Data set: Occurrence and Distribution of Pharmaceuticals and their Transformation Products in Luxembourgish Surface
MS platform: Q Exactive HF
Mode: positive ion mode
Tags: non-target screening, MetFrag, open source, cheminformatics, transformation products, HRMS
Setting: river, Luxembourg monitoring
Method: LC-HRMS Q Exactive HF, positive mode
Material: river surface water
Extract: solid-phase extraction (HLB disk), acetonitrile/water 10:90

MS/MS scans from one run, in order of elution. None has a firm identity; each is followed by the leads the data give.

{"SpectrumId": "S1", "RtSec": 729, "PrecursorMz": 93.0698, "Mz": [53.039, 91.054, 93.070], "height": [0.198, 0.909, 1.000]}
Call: Composition C7H9+; not identified further.

{"SpectrumId": "S2", "RtSec": 730, "Charge": "1+", "PrecursorMz": 227.1271, "Mz": [61.011, 89.060, 93.070, 95.049, 121.065, 165.091, 227.125], "height": [0.276, 0.308, 0.149, 0.062, 1.000, 0.128, 0.068], "annotation": ["", "C4H9O2+", "C7H9+", "C6H7O+", "C8H9O+", "C10H13O2+", "C12H19O4+ precursor"]}
Call: Tentatively 2-[2-(2-phenoxyethoxy)ethoxy]ethanol, OCCOCCOCCOc1ccccc1 (C12H18O4, [M+H]+). (p = 0.53).
Chance of each structure for C12H18O4 [M+H]+: 2-[2-(2-phenoxyethoxy)ethoxy]ethanol, OCCOCCOCCOc1ccccc1, p=53% | 2-[1-(2-phenoxyethoxy)ethoxy]ethanol, CC(OCCO)OCCOc1ccccc1, p=5% | none of these, p=42%

{"SpectrumId": "S3", "RtSec": 731, "PrecursorMz": 170.0478, "Mz": [70.065, 108.011, 138.091, 152.037, 170.048], "height": [0.066, 0.073, 0.034, 0.628, 1.000], "annotation": ["C4H8N+", "C2H6NO2S+", "", "C4H10NO3S+", "C4H12NO4S+ precursor"]}
Call: Tentatively 2-(2-hydroxyethylamino)ethanesulfonic acid, O=S(=O)(O)CCNCCO (C4H11NO4S, [M+H]+). Likely class: Organic sulfonic acids and derivatives. (p = 0.57).
Chance of each structure for C4H11NO4S [M+H]+: 2-(2-hydroxyethylamino)ethanesulfonic acid, O=S(=O)(O)CCNCCO, p=57% | none of these, p=43%
